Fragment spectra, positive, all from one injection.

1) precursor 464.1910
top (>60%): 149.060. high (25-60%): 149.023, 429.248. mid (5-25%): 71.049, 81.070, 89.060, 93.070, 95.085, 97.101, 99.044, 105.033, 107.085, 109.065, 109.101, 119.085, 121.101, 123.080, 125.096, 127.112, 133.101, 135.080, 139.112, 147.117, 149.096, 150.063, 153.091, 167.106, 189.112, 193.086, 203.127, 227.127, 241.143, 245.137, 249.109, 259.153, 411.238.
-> Likely formula C23H26O9 ([M+NH4]+, ion C23H30NO9+). tR 5.1 min.
Peak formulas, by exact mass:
71.049 C4H7O+
81.070 C6H9+
89.060 C4H9O2+
93.070 C7H9+
95.085 C7H11+
97.101 C7H13+
99.044 C5H7O2+
105.033 C7H5O+
107.085 C8H11+
109.065 C7H9O+
109.101 C8H13+
119.085 C9H11+
123.080 C8H11O+
127.112 C8H15O+
133.101 C10H13+
135.080 C9H11O+
139.112 C9H15O+
147.117 C11H15+
149.023 C8H5O3+
149.060 C9H9O2+
149.096 C10H13O+
153.091 C9H13O2+
167.106 C10H15O2+
189.112 C9H17O4+
193.086 C11H13O3+
203.127 C10H19O4+
227.127 C12H19O4+
241.143 C13H21O4+
245.137 C12H21O5+
259.153 C13H23O5+

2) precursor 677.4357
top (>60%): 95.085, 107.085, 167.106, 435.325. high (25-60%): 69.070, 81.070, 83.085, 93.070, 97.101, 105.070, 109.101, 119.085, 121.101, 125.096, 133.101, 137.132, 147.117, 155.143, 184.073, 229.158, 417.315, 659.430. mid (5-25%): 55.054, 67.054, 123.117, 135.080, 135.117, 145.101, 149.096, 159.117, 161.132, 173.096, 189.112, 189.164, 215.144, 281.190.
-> Small ions: 161.132 C12H17+, 159.117 C12H15+, 155.143 C10H19O+, 149.096 C10H13O+, 147.117 C11H15+, 145.101 C11H13+, 137.132 C10H17+, 135.117 C10H15+, 135.080 C9H11O+, 133.101 C10H13+, 123.117 C9H15+, 119.085 C9H11+, 109.101 C8H13+, 107.085 C8H11+, 105.070 C8H9+, 97.101 C7H13+, 95.085 C7H11+, 93.070 C7H9+, 83.085 C6H11+, 81.070 C6H9+, 69.070 C5H9+, 67.054 C5H7+, 55.054 C4H7+. Formula candidates: C37H61N2O9+, score 0.41. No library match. tR 7.6 min.

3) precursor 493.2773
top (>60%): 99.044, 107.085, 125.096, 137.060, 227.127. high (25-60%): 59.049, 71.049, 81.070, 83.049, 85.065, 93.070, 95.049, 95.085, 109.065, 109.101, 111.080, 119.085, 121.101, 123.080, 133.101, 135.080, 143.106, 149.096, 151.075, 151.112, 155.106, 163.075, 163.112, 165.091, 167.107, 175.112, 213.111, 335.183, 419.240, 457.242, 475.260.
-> Small ions: 167.107 C10H15O2+, 163.112 C11H15O+, 155.106 C9H15O2+, 151.112 C10H15O+, 151.075 C9H11O2+, 149.096 C10H13O+, 143.106 C8H15O2+, 137.060 C8H9O2+, 135.080 C9H11O+, 133.101 C10H13+, 123.080 C8H11O+, 119.085 C9H11+, 111.080 C7H11O+, 109.101 C8H13+, 109.065 C7H9O+, 107.085 C8H11+, 99.044 C5H7O2+, 95.085 C7H11+, 95.049 C6H7O+, 93.070 C7H9+, 85.065 C5H9O+, 83.049 C5H7O+, 81.070 C6H9+, 71.049 C4H7O+, 59.049 C3H7O+. Formula candidates: C27H41O8+, score 0.12; C25H42NaO8+, score 0.11. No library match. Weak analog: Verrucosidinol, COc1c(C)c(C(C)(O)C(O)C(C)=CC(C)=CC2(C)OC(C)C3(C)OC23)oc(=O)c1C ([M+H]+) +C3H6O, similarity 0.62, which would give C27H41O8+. tR 4.7 min.

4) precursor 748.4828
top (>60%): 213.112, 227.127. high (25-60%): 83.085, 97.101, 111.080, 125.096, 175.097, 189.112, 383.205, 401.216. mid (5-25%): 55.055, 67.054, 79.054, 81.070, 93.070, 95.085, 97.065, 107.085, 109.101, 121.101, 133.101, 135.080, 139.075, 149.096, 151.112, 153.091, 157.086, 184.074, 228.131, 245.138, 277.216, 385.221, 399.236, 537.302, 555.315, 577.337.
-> Likely formula C38H66O13 ([M+NH4]+, ion C38H70NO13+). tR 6.0 min.
Peak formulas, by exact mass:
55.055 C4H7+
67.054 C5H7+
79.054 C6H7+
81.070 C6H9+
83.085 C6H11+
93.070 C7H9+
95.085 C7H11+
97.065 C6H9O+
97.101 C7H13+
107.085 C8H11+
109.101 C8H13+
111.080 C7H11O+
133.101 C10H13+
135.080 C9H11O+
139.075 C8H11O2+
149.096 C10H13O+
151.112 C10H15O+
153.091 C9H13O2+
157.086 C8H13O3+
175.097 C8H15O4+
189.112 C9H17O4+
213.112 C11H17O4+
227.127 C12H19O4+
245.138 C12H21O5+
277.216 C18H29O2+
383.205 C20H31O7+
385.221 C20H33O7+
399.236 C21H35O7+
401.216 C20H33O8+

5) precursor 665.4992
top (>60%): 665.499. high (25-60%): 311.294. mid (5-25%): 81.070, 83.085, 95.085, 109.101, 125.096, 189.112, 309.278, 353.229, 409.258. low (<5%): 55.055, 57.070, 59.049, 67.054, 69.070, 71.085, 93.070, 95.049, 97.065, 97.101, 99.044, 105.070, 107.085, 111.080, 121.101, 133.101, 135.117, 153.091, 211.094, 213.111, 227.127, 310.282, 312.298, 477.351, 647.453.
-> Small ions: 135.117 C10H15+, 133.101 C10H13+, 111.080 C7H11O+, 109.101 C8H13+, 107.085 C8H11+, 105.070 C8H9+, 99.044 C5H7O2+, 97.101 C7H13+, 97.065 C6H9O+, 95.085 C7H11+, 95.049 C6H7O+, 93.070 C7H9+, 83.085 C6H11+, 81.070 C6H9+, 71.085 C5H11+, 69.070 C5H9+, 67.054 C5H7+, 59.049 C3H7O+, 57.070 C4H9+, 55.055 C4H7+. Formula: undetermined. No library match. tR 8.9 min.

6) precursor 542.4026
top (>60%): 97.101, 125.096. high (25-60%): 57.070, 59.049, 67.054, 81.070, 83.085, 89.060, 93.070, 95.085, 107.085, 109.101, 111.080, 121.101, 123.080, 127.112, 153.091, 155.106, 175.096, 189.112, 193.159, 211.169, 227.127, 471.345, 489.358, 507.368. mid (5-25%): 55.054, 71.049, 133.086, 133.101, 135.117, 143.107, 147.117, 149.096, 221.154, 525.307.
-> Tentatively CC(CO)C1CCC(C)(C2CCC(C)(C3CCC(C4(C)CCC(C5(C)CCC(C(C)(C)O)O5)O4)O3)O2)O1 or a related isomer (C30H52O7, [M+NH4]+). tR 6.7 min.
Peak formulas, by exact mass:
55.054 C4H7+
57.070 C4H9+
59.049 C3H7O+
67.054 C5H7+
71.049 C4H7O+
81.070 C6H9+
83.085 C6H11+
93.070 C7H9+
95.085 C7H11+
97.101 C7H13+
107.085 C8H11+
109.101 C8H13+
111.080 C7H11O+
123.080 C8H11O+
127.112 C8H15O+
133.101 C10H13+
135.117 C10H15+
143.107 C8H15O2+
147.117 C11H15+
149.096 C10H13O+
153.091 C9H13O2+
155.106 C9H15O2+
175.096 C8H15O4+
189.112 C9H17O4+
193.159 C13H21O+
211.169 C13H23O2+
221.154 C14H21O2+
227.127 C12H19O4+
471.345 C30H47O4+ loss of H9NO3
489.358 C30H49O5+ loss of 2 H2O + NH3
507.368 C30H51O6+ loss of H2O + NH3

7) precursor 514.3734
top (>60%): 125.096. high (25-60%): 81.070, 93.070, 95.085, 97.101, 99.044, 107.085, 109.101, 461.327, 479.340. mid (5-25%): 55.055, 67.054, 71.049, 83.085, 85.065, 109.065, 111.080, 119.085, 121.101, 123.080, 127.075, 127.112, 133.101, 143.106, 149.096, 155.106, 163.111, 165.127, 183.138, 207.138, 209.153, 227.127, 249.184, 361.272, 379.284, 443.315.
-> Small ions: 165.127 C11H17O+, 163.111 C11H15O+, 155.106 C9H15O2+, 149.096 C10H13O+, 143.106 C8H15O2+, 133.101 C10H13+, 127.112 C8H15O+, 127.075 C7H11O2+, 123.080 C8H11O+, 119.085 C9H11+, 111.080 C7H11O+, 109.101 C8H13+, 109.065 C7H9O+, 107.085 C8H11+, 99.044 C5H7O2+, 97.101 C7H13+, 95.085 C7H11+, 93.070 C7H9+, 85.065 C5H9O+, 83.085 C6H11+, 81.070 C6H9+, 71.049 C4H7O+, 67.054 C5H7+, 55.055 C4H7+. Formula: undetermined. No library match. tR 5.9 min.

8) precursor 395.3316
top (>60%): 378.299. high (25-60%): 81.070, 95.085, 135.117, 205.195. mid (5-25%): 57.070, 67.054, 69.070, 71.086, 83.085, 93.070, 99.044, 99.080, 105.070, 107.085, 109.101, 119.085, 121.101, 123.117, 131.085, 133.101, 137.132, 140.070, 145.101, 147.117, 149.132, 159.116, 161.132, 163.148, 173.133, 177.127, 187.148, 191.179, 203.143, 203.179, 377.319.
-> Small ions: 173.133 C13H17+, 163.148 C12H19+, 161.132 C12H17+, 159.116 C12H15+, 149.132 C11H17+, 147.117 C11H15+, 145.101 C11H13+, 140.070 C7H10NO2+, 137.132 C10H17+, 135.117 C10H15+, 133.101 C10H13+, 131.085 C10H11+, 123.117 C9H15+, 119.085 C9H11+, 109.101 C8H13+, 107.085 C8H11+, 105.070 C8H9+, 99.080 C6H11O+, 99.044 C5H7O2+, 95.085 C7H11+, 93.070 C7H9+, 83.085 C6H11+, 81.070 C6H9+, 71.086 C5H11+, 69.070 C5H9+, 67.054 C5H7+, 57.070 C4H9+. Formula: undetermined. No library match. tR 8.0 min.

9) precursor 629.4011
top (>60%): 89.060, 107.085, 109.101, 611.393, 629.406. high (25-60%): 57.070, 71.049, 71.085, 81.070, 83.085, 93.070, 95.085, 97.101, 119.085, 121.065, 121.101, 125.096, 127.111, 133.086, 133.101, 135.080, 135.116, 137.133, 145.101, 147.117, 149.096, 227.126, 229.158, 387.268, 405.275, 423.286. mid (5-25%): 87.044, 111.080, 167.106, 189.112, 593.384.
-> Formula candidates: C35H58NaO8+, score 0.55; C32H57N2O10+, score 0.22. If right, neutral C35H58O8, [M+Na]+. Under C35H58NaO8+: fragment formulas: 611.393 C35H56NaO7+, 423.286 C26H40NaO3+, 405.275 C26H38NaO2+, 229.158 C16H21O+, 227.126 C10H20NaO4+, 189.112 C9H17O4+, 167.106 C10H15O2+, 149.096 C10H13O+, 147.117 C11H15+, 145.101 C11H13+, 137.133 C10H17+, 135.116 C10H15+, 135.080 C9H11O+, 133.101 C10H13+, 127.111 C8H15O+, 121.065 C8H9O+, 119.085 C9H11+, 111.080 C7H11O+, 109.101 C8H13+, 107.085 C8H11+, 97.101 C7H13+, 95.085 C7H11+, 93.070 C7H9+, 87.044 C4H7O2+, 83.085 C6H11+, 81.070 C6H9+, 71.085 C5H11+, 71.049 C4H7O+, 57.070 C4H9+. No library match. tR 6.8 min.

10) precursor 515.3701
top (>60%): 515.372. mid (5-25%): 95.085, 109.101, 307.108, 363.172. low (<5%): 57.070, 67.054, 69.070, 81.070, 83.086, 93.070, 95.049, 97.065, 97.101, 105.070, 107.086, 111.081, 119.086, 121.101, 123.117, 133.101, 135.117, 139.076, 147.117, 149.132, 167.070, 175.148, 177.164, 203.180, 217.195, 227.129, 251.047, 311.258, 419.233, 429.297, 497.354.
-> Best ion formula, uncertain: C30H52NaO5+. The call may need more than this one scan. tR 8.1 min.
Peak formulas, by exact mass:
57.070 C4H9+
67.054 C5H7+
69.070 C5H9+
81.070 C6H9+
83.086 C6H11+
93.070 C7H9+
95.049 C6H7O+
95.085 C7H11+
97.065 C6H9O+
97.101 C7H13+
105.070 C8H9+
107.086 C8H11+
109.101 C8H13+
111.081 C7H11O+
119.086 C9H11+
123.117 C9H15+
133.101 C10H13+
135.117 C10H15+
139.076 C8H11O2+
147.117 C11H15+
149.132 C11H17+
167.070 C9H11O3+
175.148 C13H19+
177.164 C13H21+
203.180 C15H23+
217.195 C16H25+
311.258 C19H35O3+
429.297 C25H42NaO4+ loss of C5H10O
515.372 C30H52NaO5+ (precursor)

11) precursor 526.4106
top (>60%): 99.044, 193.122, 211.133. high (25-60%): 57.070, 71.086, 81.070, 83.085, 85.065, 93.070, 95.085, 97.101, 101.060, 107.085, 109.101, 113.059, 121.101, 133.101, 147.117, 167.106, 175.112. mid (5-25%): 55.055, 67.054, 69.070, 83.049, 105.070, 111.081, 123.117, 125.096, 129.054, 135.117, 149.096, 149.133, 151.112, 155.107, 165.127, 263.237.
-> Likely formula C30H52O6 ([M+NH4]+, ion C30H56NO6+). tR 8.4 min.
Peak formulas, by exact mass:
55.055 C4H7+
57.070 C4H9+
67.054 C5H7+
69.070 C5H9+
71.086 C5H11+
81.070 C6H9+
83.049 C5H7O+
83.085 C6H11+
85.065 C5H9O+
93.070 C7H9+
95.085 C7H11+
97.101 C7H13+
99.044 C5H7O2+
101.060 C5H9O2+
105.070 C8H9+
107.085 C8H11+
109.101 C8H13+
111.081 C7H11O+
113.059 C6H9O2+
123.117 C9H15+
129.054 C6H9O3+
133.101 C10H13+
135.117 C10H15+
147.117 C11H15+
149.096 C10H13O+
149.133 C11H17+
151.112 C10H15O+
155.107 C9H15O2+
165.127 C11H17O+
167.106 C10H15O2+
175.112 C12H15O+
193.122 C12H17O2+
211.133 C12H19O3+
263.237 C18H31O+

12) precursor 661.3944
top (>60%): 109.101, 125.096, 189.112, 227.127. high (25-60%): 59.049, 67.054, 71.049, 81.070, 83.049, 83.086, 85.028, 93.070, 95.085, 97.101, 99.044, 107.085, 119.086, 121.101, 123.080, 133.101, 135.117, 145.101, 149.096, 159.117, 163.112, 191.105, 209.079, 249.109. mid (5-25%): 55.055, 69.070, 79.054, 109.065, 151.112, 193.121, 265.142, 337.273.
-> Formula candidates: C37H57O10+, score 0.74. If right, neutral C37H56O10, [M+H]+. Under C37H57O10+: assigned ions: 337.273 C21H37O3+, 265.142 C15H21O4+, 227.127 C12H19O4+, 189.112 C9H17O4+, 163.112 C11H15O+, 159.117 C12H15+, 151.112 C10H15O+, 149.096 C10H13O+, 145.101 C11H13+, 135.117 C10H15+, 133.101 C10H13+, 123.080 C8H11O+, 119.086 C9H11+, 109.101 C8H13+, 109.065 C7H9O+, 107.085 C8H11+, 99.044 C5H7O2+, 97.101 C7H13+, 95.085 C7H11+, 93.070 C7H9+, 85.028 C4H5O2+, 83.086 C6H11+, 83.049 C5H7O+, 81.070 C6H9+, 79.054 C6H7+, 71.049 C4H7O+, 69.070 C5H9+, 67.054 C5H7+, 59.049 C3H7O+, 55.055 C4H7+. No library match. tR 6.0 min.

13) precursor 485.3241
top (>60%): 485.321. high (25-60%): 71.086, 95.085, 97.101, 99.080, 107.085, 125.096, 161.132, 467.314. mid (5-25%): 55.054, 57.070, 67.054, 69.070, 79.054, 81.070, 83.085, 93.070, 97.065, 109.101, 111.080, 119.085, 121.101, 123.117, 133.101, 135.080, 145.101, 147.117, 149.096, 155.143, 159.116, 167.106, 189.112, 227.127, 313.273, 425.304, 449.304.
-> Losses from the precursor: H2O to 467.314, 2 H2O to 449.304, C2H4O2 to 425.304. Formula candidates: C30H45O5+, score 0.81. Under C30H45O5+: fragment formulas: 467.314 C30H43O4+, 449.304 C30H41O3+, 425.304 C28H41O3+, 313.273 C19H37O3+, 227.127 C12H19O4+, 189.112 C9H17O4+, 167.106 C10H15O2+, 161.132 C12H17+, 159.116 C12H15+, 155.143 C10H19O+, 149.096 C10H13O+, 147.117 C11H15+, 145.101 C11H13+, 135.080 C9H11O+, 133.101 C10H13+, 123.117 C9H15+, 119.085 C9H11+, 111.080 C7H11O+, 109.101 C8H13+, 107.085 C8H11+, 99.080 C6H11O+, 97.101 C7H13+, 97.065 C6H9O+, 95.085 C7H11+, 93.070 C7H9+, 83.085 C6H11+, 81.070 C6H9+, 79.054 C6H7+, 71.086 C5H11+, 69.070 C5H9+, 67.054 C5H7+, 57.070 C4H9+, 55.054 C4H7+. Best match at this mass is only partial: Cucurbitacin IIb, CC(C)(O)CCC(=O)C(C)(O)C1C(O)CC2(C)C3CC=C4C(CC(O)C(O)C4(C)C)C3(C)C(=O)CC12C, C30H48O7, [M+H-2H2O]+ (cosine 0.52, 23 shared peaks). tR 6.6 min.

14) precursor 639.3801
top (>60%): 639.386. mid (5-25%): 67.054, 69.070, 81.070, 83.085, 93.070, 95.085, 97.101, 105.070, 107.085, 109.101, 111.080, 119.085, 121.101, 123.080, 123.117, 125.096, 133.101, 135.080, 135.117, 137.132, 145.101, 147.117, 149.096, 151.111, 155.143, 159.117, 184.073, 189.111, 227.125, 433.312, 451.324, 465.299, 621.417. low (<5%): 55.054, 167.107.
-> Small ions: 167.107 C10H15O2+, 159.117 C12H15+, 155.143 C10H19O+, 151.111 C10H15O+, 149.096 C10H13O+, 147.117 C11H15+, 145.101 C11H13+, 137.132 C10H17+, 135.117 C10H15+, 135.080 C9H11O+, 133.101 C10H13+, 123.117 C9H15+, 123.080 C8H11O+, 119.085 C9H11+, 111.080 C7H11O+, 109.101 C8H13+, 107.085 C8H11+, 105.070 C8H9+, 97.101 C7H13+, 95.085 C7H11+, 93.070 C7H9+, 83.085 C6H11+, 81.070 C6H9+, 69.070 C5H9+, 67.054 C5H7+, 55.054 C4H7+. Formula candidates: C28H55N4O12+, score 0.08. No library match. tR 6.7 min.

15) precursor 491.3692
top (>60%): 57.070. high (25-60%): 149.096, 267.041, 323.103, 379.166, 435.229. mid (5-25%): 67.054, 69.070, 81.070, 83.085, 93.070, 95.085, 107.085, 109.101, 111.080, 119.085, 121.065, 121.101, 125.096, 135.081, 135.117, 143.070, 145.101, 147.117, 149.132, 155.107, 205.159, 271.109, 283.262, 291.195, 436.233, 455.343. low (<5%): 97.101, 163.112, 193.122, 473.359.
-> Small ions: 155.107 C9H15O2+, 149.132 C11H17+, 149.096 C10H13O+, 147.117 C11H15+, 145.101 C11H13+, 143.070 C7H11O3+, 135.117 C10H15+, 135.081 C9H11O+, 121.065 C8H9O+, 119.085 C9H11+, 111.080 C7H11O+, 109.101 C8H13+, 107.085 C8H11+, 95.085 C7H11+, 93.070 C7H9+, 83.085 C6H11+, 81.070 C6H9+, 69.070 C5H9+, 67.054 C5H7+, 57.070 C4H9+. Formula: undetermined. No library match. tR 8.3 min.

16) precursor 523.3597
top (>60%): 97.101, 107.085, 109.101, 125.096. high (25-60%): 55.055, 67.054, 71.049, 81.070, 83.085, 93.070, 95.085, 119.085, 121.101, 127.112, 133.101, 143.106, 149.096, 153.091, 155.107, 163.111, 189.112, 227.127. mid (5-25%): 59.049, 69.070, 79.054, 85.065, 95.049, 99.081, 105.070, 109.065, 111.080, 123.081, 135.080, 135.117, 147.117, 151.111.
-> Best ion formula, uncertain: C30H51O7+. tR 6.1 min.
Peak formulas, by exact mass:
55.055 C4H7+
59.049 C3H7O+
67.054 C5H7+
69.070 C5H9+
71.049 C4H7O+
79.054 C6H7+
81.070 C6H9+
83.085 C6H11+
85.065 C5H9O+
93.070 C7H9+
95.049 C6H7O+
95.085 C7H11+
97.101 C7H13+
99.081 C6H11O+
105.070 C8H9+
107.085 C8H11+
109.065 C7H9O+
109.101 C8H13+
111.080 C7H11O+
119.085 C9H11+
123.081 C8H11O+
127.112 C8H15O+
133.101 C10H13+
135.080 C9H11O+
135.117 C10H15+
143.106 C8H15O2+
147.117 C11H15+
149.096 C10H13O+
151.111 C10H15O+
153.091 C9H13O2+
155.107 C9H15O2+
163.111 C11H15O+
189.112 C9H17O4+
227.127 C12H19O4+

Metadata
Source given for the study: built environment
MS platform: Q Exactive
Method: C18 positive ESI Q Exactive Plus
Extract: 50% ethanol
Dataset: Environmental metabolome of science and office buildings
Tags: built environment
MassIVE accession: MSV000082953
